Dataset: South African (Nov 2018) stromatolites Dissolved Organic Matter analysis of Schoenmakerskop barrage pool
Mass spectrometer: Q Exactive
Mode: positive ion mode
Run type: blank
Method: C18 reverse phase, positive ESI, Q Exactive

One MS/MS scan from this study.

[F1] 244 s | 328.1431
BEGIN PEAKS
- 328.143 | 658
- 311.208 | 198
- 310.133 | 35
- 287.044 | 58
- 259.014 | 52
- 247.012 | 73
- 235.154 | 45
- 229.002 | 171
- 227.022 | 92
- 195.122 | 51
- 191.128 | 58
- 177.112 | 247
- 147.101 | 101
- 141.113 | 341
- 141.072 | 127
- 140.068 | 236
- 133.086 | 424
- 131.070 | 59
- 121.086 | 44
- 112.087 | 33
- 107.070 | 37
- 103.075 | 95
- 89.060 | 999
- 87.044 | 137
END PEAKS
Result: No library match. Formula: undetermined. Small ions: 141.113 C6H13N4+, 133.086 C6H13O3+, 103.075 C5H11O2+, 89.060 C4H9O2+, 87.044 C4H7O2+. Possible markers: 133.086 (polyethylene glycol unit), 89.060 (polyethylene glycol unit).
